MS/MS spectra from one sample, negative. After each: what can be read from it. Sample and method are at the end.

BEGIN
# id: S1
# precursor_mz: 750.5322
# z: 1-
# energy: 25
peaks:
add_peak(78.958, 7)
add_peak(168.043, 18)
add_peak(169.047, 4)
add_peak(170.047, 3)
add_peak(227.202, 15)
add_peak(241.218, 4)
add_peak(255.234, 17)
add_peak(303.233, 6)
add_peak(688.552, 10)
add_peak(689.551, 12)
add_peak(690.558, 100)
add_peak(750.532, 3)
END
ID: Ion formula C39H77NO10P-; adduct and structure open. This scan alone may not settle the call. The spectrum may be mixed. Retention time: 546 s.

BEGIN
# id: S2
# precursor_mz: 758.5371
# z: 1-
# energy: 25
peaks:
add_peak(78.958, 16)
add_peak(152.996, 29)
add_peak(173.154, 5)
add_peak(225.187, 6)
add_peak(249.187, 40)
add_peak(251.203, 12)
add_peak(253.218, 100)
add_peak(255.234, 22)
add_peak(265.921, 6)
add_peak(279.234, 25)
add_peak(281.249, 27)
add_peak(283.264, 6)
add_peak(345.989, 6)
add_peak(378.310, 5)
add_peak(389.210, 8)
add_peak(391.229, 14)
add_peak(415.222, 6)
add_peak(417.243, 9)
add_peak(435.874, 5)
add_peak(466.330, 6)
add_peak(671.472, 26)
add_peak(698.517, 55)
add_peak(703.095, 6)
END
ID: Tentative composition C41H77NO9P-. Another ion of the same compound would help confirm this. Retention time: 541 s.
Peaks:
- m/z 698.517 C39H73NO7P- loss of C2H4O2
- m/z 671.472 C40H66NO5P-•
- m/z 417.243 C21H38O6P-
- m/z 391.229 C26H31O3-
- m/z 283.264 C18H35O2-
- m/z 281.249 C18H33O2-
- m/z 279.234 C18H31O2-
- m/z 255.234 C16H31O2-
- m/z 253.218 C16H29O2-
- m/z 251.203 C16H27O2-
- m/z 249.187 C16H25O2-
- m/z 225.187 C14H25O2-
- m/z 152.996 C3H6O5P-

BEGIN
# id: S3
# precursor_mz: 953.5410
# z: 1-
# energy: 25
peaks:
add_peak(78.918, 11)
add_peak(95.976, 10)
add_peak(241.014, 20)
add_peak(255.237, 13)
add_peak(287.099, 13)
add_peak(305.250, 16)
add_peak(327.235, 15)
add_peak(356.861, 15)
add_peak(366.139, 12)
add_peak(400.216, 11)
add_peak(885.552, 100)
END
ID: Tentatively the lipid PI 38:4 (C47H83O13P, [M-H+HCOONa]-). Another ion of the same compound would help confirm this. Retention time: 544 s.
Peaks:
- m/z 400.216 C22H34NaO3P-•
- m/z 327.235 C22H31O2-
- m/z 305.250 C20H33O2-
- m/z 241.014 C6H10O8P-

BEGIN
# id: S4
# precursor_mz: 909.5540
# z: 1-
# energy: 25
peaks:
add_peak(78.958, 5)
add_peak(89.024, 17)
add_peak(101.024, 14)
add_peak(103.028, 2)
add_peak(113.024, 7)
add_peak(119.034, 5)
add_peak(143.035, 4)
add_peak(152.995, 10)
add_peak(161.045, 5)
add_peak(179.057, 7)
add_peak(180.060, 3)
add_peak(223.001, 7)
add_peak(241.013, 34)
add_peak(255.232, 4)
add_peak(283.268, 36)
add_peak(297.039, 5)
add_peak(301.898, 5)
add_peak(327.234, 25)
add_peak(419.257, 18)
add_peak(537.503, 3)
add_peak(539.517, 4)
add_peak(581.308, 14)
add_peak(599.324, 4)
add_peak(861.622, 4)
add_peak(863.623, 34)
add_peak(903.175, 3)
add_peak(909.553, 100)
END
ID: Ion formula C49H82O13P-; adduct and structure open. The spectrum may be mixed. Retention time: 554 s.

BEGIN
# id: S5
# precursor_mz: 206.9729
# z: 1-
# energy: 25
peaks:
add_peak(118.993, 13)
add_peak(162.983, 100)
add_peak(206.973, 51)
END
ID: Likely inorganic or metal-containing ion. Retention time: 543 s.

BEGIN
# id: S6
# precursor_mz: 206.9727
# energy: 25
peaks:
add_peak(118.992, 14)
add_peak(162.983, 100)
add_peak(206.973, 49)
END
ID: Likely inorganic or metal-containing ion. This scan alone may not settle the call. Retention time: 552 s.

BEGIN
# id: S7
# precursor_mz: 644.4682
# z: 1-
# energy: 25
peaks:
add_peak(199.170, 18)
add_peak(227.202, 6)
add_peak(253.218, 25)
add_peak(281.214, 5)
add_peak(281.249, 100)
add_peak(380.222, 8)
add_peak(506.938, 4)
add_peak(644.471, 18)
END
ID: Tentatively the lipid PE O-30:2 (C35H68NO7P, [M-H]-). Retention time: 543 s.
Peaks:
- m/z 644.471 C35H67NO7P- (precursor)
- m/z 380.222 C17H35NO6P-
- m/z 281.249 C18H33O2-
- m/z 253.218 C16H29O2-
- m/z 227.202 C14H27O2-

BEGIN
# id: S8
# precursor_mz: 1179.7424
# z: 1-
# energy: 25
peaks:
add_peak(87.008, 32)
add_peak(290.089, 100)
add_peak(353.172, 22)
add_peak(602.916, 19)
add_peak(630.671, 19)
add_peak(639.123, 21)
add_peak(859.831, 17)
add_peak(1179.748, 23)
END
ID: Tentatively GM3 d18:0/18:1, CCCCCCC=CCCCCCCCCCC(=O)NC(COC1OC(CO)C(OC2OC(CO)C(O)C(OC3(C(=O)O)CC(O)C(NC(C)=O)C(C(O)C(O)CO)O3)C2O)C(O)C1O)C(O)CCCCCCCCCCCCCCC or a related isomer (C59H108N2O21, [M-H]-). Retention time: 545 s.

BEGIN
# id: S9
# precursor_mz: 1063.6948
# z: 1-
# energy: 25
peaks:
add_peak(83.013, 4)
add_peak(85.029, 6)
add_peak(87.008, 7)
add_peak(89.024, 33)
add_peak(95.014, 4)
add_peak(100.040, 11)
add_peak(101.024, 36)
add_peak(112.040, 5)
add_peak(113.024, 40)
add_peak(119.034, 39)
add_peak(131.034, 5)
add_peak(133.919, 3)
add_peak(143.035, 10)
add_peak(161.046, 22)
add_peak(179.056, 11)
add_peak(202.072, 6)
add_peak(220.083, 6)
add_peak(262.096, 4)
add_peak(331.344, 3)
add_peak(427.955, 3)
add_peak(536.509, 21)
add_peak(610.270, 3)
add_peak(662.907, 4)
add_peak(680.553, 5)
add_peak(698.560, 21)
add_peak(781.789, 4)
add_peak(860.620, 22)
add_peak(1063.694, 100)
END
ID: Ion formula C54H99N2O18-; adduct and structure open. Retention time: 538 s.

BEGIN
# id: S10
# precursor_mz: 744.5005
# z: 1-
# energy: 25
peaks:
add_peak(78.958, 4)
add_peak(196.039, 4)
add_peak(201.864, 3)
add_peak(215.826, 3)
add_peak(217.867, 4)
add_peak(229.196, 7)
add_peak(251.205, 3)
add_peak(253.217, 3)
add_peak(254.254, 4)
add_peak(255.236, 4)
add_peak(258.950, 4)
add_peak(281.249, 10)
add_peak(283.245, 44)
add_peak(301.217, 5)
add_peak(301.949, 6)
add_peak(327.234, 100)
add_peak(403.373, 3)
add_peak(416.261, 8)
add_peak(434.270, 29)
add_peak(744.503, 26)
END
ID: Tentatively the lipid PE O-38:8 (C43H72NO7P, [M-H]-). Retention time: 537 s.
Peaks:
- m/z 744.503 C43H71NO7P- (precursor)
- m/z 434.270 C21H41NO6P-
- m/z 327.234 C22H31O2-
- m/z 301.217 C20H29O2-
- m/z 283.245 C21H31-
- m/z 281.249 C18H33O2-
- m/z 229.196 C17H25-

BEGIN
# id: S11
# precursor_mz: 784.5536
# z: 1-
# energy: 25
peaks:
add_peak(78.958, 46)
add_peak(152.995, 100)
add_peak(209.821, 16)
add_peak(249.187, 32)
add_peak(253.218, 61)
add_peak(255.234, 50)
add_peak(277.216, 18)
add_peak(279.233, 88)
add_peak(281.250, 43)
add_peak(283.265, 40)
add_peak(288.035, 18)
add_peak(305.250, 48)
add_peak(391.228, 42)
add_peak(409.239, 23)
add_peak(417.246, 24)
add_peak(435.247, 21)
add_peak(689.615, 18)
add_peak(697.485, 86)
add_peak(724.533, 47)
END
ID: Tentative composition C43H79NO9P-. Another ion of the same compound would help confirm this. The spectrum may be mixed. Retention time: 546 s.
Peaks:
- m/z 724.533 C41H75NO7P- loss of C2H4O2
- m/z 697.485 C39H70O8P- loss of C4H9NO
- m/z 417.246 C28H33O3-
- m/z 409.239 C26H33O4-
- m/z 391.228 C19H36O6P-
- m/z 305.250 C20H33O2-
- m/z 283.265 C18H35O2-
- m/z 281.250 C18H33O2-
- m/z 279.233 C18H31O2-
- m/z 255.234 C16H31O2-
- m/z 253.218 C16H29O2-
- m/z 249.187 C16H25O2-
- m/z 152.995 C3H6O5P-

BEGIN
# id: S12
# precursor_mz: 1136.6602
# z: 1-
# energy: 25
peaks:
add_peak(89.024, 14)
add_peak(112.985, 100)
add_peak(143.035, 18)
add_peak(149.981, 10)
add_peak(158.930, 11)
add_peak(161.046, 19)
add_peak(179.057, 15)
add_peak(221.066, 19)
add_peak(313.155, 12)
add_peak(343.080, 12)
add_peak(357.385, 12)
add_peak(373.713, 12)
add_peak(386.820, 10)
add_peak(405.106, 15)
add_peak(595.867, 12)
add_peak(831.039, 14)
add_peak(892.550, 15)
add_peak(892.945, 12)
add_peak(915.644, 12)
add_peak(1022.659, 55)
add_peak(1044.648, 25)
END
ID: Ion formula C54H97F3NO20-; adduct and structure open. Likely class: Sphingolipids. Another ion of the same compound would help confirm this. Retention time: 543 s.
Peaks:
- m/z 179.057 C6H11O6-
- m/z 161.046 C6H9O5-
- m/z 143.035 C6H7O4-
- m/z 89.024 C3H5O3-

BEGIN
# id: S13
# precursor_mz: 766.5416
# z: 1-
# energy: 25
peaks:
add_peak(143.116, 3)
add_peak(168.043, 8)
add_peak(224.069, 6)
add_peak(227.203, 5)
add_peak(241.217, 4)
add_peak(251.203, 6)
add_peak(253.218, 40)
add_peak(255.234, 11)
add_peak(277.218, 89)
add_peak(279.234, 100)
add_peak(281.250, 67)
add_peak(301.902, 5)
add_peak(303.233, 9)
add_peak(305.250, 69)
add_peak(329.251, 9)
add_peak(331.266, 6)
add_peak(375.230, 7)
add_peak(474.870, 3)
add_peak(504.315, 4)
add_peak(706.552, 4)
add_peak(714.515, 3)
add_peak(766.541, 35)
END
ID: C43H77NO8P-; most likely C43H78NO8P as [M-H]-. No structure assigned. Likely class: Glycerophospholipids. Retention time: 542 s.
Peaks:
- m/z 766.541 C43H77NO8P- (precursor)
- m/z 331.266 C22H35O2-
- m/z 305.250 C20H33O2-
- m/z 281.250 C18H33O2-
- m/z 279.234 C18H31O2-
- m/z 277.218 C18H29O2-
- m/z 255.234 C16H31O2-
- m/z 253.218 C16H29O2-
- m/z 251.203 C16H27O2-
- m/z 241.217 C15H29O2-
- m/z 227.203 C14H27O2-
- m/z 224.069 C7H15NO5P-
- m/z 168.043 C4H11NO4P-
Chance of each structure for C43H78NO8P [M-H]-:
- CCC=CCC=CCC=CCCCCCCCC(=O)OCC(COP(=O)(O)OCCN(C)C)OC(=O)CCCCCCCC=CCCCCCCCC, p=0.13
- something else, p=0.87

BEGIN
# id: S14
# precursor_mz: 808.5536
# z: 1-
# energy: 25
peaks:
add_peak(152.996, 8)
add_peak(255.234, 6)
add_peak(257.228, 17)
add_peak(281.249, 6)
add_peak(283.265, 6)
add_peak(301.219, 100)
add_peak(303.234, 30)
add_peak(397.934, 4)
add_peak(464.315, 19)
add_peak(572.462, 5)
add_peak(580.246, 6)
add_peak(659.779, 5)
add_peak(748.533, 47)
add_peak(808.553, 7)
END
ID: Tentatively the lipid PC O-36:6 (C44H78NO7P, [M+HCOO]-). Retention time: 543 s.
Peaks:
- m/z 808.553 C45H79NO9P- (precursor)
- m/z 748.533 C43H75NO7P- loss of C2H4O2
- m/z 464.315 C23H47NO6P-
- m/z 303.234 C20H31O2-
- m/z 301.219 C20H29O2-
- m/z 283.265 C18H35O2-
- m/z 281.249 C18H33O2-
- m/z 257.228 C19H29-
- m/z 255.234 C16H31O2-
- m/z 152.996 C3H6O5P-

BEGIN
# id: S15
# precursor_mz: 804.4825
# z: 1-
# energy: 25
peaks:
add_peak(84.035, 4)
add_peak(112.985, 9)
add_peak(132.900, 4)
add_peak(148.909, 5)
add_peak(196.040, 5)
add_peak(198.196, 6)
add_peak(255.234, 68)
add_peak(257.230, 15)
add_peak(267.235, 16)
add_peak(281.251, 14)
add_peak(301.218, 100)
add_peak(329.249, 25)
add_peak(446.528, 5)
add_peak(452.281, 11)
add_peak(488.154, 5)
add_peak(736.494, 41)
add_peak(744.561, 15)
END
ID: Tentatively the lipid PE 36:5 (C41H72NO8P, [M-H+HCOONa]-). Another ion of the same compound would help confirm this. Retention time: 542 s.
Peaks:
- m/z 329.249 C22H33O2-
- m/z 301.218 C20H29O2-
- m/z 255.234 C16H31O2-
- m/z 112.985 C2H2NaO4-

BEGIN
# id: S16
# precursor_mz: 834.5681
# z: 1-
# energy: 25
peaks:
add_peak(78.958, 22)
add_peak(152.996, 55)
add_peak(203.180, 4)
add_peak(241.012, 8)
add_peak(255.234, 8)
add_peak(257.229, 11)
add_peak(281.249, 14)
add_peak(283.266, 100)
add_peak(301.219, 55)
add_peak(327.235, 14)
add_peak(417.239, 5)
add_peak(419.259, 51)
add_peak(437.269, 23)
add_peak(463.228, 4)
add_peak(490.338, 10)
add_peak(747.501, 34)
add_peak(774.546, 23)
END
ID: Tentatively the lipid PC O-38:7 (C46H80NO7P, [M+HCOO]-). The spectrum may be mixed. Retention time: 551 s.
Peaks:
- m/z 774.546 C45H77NO7P- loss of C2H4O2
- m/z 747.501 C43H72O8P- loss of C4H9NO
- m/z 463.228 C25H36O6P-
- m/z 437.269 C21H42O7P-
- m/z 419.259 C21H40O6P-
- m/z 327.235 C22H31O2-
- m/z 301.219 C20H29O2-
- m/z 283.266 C18H35O2-
- m/z 281.249 C18H33O2-
- m/z 257.229 C19H29-
- m/z 255.234 C16H31O2-
- m/z 241.012 C6H10O8P-
- m/z 152.996 C3H6O5P-

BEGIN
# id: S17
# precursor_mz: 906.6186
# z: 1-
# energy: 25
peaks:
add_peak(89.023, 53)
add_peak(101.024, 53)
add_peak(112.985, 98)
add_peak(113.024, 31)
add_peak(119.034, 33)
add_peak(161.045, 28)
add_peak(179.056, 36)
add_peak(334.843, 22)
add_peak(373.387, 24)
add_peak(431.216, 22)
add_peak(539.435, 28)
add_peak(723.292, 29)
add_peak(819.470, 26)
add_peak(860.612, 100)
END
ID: Ion formula C47H88NO15-; adduct and structure open. Retention time: 542 s.

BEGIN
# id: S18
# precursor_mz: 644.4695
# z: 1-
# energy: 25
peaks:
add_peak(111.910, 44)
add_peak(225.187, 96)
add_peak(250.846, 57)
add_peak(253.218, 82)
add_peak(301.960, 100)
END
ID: Ion formula C35H67NO7P-; adduct and structure open. This scan alone may not settle the call. Retention time: 557 s.

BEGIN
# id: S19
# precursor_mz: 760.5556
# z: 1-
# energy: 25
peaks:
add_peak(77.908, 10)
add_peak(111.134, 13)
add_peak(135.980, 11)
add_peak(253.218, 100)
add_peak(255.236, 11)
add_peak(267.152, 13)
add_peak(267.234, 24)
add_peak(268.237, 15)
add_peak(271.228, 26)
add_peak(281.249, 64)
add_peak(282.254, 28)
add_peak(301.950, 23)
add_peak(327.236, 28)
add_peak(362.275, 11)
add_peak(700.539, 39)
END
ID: C41H79NO9P-; most likely C40H78NO7P as [M+HCOO]-. No structure assigned. Likely class: Glycerophospholipids. Retention time: 551 s.
Peaks:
- m/z 281.249 C18H33O2-
- m/z 271.228 C16H31O3-
- m/z 267.234 C17H31O2-
- m/z 253.218 C16H29O2-
- m/z 135.980 C2H3NO4P-

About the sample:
Sample origin: Homo sapiens
Mass spectrometer: ABI Sciex 6600 TripleTOF
Preparation in this study: Cells washed with PBS, extracted with cold methanol/acetonitrile (1:1), dried, redissolved in acetonitrile/water; HILIC (BEH Amide) with ammonium acetate/hydroxide and acetonitrile gradient; AB Sciex 6600 TripleTOF, positive and negative modes.
Strain: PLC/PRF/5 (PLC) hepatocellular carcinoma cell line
Material: Cultured cells
Genotype: wild type
Sample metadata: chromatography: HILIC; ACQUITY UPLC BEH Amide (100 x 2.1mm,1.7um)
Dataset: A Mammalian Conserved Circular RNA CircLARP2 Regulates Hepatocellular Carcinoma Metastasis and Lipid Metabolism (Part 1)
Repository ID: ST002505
